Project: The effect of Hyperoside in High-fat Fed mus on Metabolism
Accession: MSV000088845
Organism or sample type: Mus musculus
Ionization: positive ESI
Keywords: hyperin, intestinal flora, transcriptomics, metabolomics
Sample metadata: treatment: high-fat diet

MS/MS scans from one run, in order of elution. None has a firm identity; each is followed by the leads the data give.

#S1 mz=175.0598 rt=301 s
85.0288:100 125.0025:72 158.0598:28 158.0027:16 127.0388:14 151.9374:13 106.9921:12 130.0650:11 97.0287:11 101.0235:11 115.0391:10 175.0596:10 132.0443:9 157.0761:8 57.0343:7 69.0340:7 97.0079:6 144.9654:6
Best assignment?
Likely formula C7H10O5 ([M+H]+, ion C7H11O5+).

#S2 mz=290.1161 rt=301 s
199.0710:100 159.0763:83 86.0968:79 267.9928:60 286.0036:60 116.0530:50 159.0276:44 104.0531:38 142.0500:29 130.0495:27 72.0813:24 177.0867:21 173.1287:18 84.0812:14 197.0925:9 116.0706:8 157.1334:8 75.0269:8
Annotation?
Best ion formula, uncertain: C11H20N3O4S+. Class: Carboxylic acids and derivatives.
Peak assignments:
72.0813: C4H10N+
75.0269: C3H7S+
84.0812: C5H10N+
86.0968: C5H12N+
104.0531: C4H10NS+
116.0530: C5H10NS+
116.0706: C5H10NO2+
130.0495: C5H8NO3+
142.0500: C6H8NO3+
157.1334: C8H17N2O+
159.0276: C4H5N3O4+•
159.0763: C6H11N2O3+
173.1287: C8H17N2O2+
177.0867: C6H13N2O4+
197.0925: C9H13N2O3+
199.0710: C8H11N2O4+

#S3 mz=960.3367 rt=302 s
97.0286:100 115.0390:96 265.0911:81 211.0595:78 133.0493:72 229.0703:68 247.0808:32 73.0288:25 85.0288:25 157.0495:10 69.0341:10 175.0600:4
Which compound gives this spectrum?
[M+NH4]+ of C35H58O29; a weak lead is OCC1OC(OC2C(OC3OCC(O)C(O)C3O)COC(OC3COC(OC4COC(O)C(O)C4O)C(OC4OC(CO)C(O)C4O)C3OC3OC(CO)C(O)C3O)C2O)C(O)C1O or something close to it. Class: Organooxygen compounds.
Peak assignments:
69.0341: C4H5O+
73.0288: C3H5O2+
85.0288: C4H5O2+
97.0286: C5H5O2+
115.0390: C5H7O3+
133.0493: C5H9O4+
157.0495: C7H9O4+
175.0600: C7H11O5+
211.0595: C10H11O5+
229.0703: C10H13O6+
247.0808: C10H15O7+
265.0911: C10H17O8+

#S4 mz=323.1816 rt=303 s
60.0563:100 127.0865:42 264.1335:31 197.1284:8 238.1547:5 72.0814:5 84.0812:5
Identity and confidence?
Best ion formula, uncertain: C14H23N6O3+.
Peak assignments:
72.0814: C4H10N+
84.0812: C5H10N+
127.0865: C6H11N2O+
197.1284: C10H17N2O2+
238.1547: C12H20N3O2+
264.1335: C13H18N3O3+

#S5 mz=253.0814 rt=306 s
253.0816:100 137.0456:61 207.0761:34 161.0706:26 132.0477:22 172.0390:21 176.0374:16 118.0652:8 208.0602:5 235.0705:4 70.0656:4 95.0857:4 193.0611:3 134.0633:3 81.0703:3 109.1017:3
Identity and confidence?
Losses from the precursor: CH2O2 to 207.0761. Fragments with one fitting formula: 137.0456 C5H5N4O+, 118.0652 C8H8N+, 95.0857 C7H11+. No formula scored well. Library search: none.

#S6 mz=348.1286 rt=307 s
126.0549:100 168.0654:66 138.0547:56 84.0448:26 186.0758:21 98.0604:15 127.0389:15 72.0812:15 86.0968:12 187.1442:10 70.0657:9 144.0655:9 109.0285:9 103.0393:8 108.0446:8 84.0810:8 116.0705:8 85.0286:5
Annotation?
Losses from the precursor: C6H10O5 to 186.0758, C6H12O6 to 168.0654. Formula candidates: C14H22NO9+, score 0.62; C15H26NO4S2+, score 0.17. Under C14H22NO9+: peaks explained: 186.0758 C8H12NO4+, 168.0654 C8H10NO3+, 127.0389 C6H7O3+, 109.0285 C6H5O2+, 103.0393 C4H7O3+, 85.0286 C4H5O2+. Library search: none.

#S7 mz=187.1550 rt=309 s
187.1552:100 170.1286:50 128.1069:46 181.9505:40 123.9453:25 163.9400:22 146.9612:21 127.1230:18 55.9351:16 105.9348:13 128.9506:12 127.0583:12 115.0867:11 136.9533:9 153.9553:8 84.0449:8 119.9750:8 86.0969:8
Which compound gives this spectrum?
Likely C3:0 Agmatine, CCC(=O)NCCCCNC(=N)N (C8H18N4O, [M+H]+).

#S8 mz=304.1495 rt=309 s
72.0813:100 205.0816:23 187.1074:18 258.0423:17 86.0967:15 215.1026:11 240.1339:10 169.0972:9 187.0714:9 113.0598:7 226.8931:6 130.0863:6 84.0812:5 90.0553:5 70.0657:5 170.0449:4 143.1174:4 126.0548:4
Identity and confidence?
Likely formula C12H21N3O6 ([M+H]+, ion C12H22N3O6+). Class: Polypeptides.
Peak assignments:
70.0657: C4H8N+
72.0813: C4H10N+
84.0812: C5H10N+
86.0967: C5H12N+
90.0553: C3H8NO2+
113.0598: C6H9O2+
126.0548: C6H8NO2+
130.0863: C6H12NO2+
143.1174: C7H15N2O+
169.0972: C8H13N2O2+
170.0449: C7H8NO4+
187.0714: C7H11N2O4+
187.1074: C8H15N2O3+
205.0816: C7H13N2O5+
215.1026: C9H15N2O4+
240.1339: C11H18N3O3+
Possible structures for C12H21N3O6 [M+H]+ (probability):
Val-Asp-Ala, CC(NC(=O)C(CC(=O)O)NC(=O)C(N)C(C)C)C(=O)O (30%)
not listed (70%)

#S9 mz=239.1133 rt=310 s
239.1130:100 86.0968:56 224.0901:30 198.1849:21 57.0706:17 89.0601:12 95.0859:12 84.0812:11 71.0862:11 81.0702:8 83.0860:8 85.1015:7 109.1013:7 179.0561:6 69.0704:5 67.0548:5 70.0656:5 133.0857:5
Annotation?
Best ion formula, uncertain: C10H15N4O3+. This spectrum alone may not be enough to confirm it.
Peak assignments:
57.0706: C4H9+
67.0548: C5H7+
69.0704: C5H9+
70.0656: C4H8N+
71.0862: C5H11+
81.0702: C6H9+
83.0860: C6H11+
84.0812: C5H10N+
85.1015: C6H13+
86.0968: C5H12N+
89.0601: C4H9O2+
95.0859: C7H11+
109.1013: C8H13+
133.0857: C6H13O3+
179.0561: C7H7N4O2+
224.0901: C9H12N4O3+•
239.1130: precursor

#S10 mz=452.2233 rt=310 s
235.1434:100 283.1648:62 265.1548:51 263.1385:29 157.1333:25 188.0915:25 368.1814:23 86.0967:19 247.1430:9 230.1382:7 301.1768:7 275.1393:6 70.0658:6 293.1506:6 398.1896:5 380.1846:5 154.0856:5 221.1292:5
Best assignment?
Fragments with one fitting formula: 157.1333 C8H17N2O+, 86.0967 C5H12N+. Often a marker: 86.0967 (leucine or isoleucine immonium); isomers are possible. No formula scored well. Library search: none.

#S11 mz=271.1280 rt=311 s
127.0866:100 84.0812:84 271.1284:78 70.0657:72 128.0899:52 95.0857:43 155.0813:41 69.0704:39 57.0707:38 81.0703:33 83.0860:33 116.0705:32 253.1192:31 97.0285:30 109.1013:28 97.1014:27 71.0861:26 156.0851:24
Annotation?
Best ion formula, uncertain: C12H19N2O5+.
Peak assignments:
57.0707: C4H9+
69.0704: C5H9+
70.0657: C4H8N+
71.0861: C5H11+
81.0703: C6H9+
83.0860: C6H11+
84.0812: C5H10N+
95.0857: C7H11+
97.0285: C5H5O2+
97.1014: C7H13+
109.1013: C8H13+
116.0705: C5H10NO2+
127.0866: C6H11N2O+
155.0813: C7H11N2O2+
271.1284: precursor

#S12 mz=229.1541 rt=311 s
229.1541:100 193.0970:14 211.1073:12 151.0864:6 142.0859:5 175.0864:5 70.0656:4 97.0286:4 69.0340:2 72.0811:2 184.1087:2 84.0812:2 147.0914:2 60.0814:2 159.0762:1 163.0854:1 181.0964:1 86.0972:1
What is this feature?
Ion formula C11H21N2O3+; adduct and structure open.

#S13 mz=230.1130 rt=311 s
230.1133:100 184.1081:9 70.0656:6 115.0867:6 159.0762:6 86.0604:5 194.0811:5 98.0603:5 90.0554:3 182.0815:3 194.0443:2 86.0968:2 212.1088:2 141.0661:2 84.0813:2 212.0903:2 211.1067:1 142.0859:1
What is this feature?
Likely formula C9H15N3O4 ([M+H]+, ion C9H16N3O4+).
Peak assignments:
70.0656: C4H8N+
84.0813: C5H10N+
86.0604: C4H8NO+
86.0968: C5H12N+
90.0554: C3H8NO2+
98.0603: C5H8NO+
115.0867: C5H11N2O+
141.0661: C6H9N2O2+
142.0859: C7H12NO2+
159.0762: C6H11N2O3+
184.1081: C8H14N3O2+
230.1133: precursor

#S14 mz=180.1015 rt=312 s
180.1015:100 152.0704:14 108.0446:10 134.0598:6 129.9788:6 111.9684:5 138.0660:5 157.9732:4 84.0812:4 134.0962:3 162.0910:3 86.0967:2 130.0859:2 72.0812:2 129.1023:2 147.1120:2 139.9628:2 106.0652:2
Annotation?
Likely formula C10H13NO2 ([M+H]+, ion C10H14NO2+).
Peak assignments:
72.0812: C4H10N+
84.0812: C5H10N+
106.0652: C7H8N+
108.0446: C6H6NO+
130.0859: C6H12NO2+
134.0598: C8H8NO+
134.0962: C9H12N+
152.0704: C8H10NO2+
162.0910: C10H12NO+
180.1015: precursor
Possible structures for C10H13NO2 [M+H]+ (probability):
phenacetin, CCOc1ccc(NC(C)=O)cc1 (6%)
N-Methylphenylalanine, CNC(Cc1ccccc1)C(=O)O (4%)
not listed (90%)

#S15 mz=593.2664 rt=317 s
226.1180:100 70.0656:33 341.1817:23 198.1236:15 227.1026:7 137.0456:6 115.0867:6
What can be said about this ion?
Fragments with one fitting formula: 137.0456 C5H5N4O+, 115.0867 C5H11N2O+, 70.0656 C4H8N+. Often a marker: 70.0656 (proline immonium); isomers are possible. No formula scored well. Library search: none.
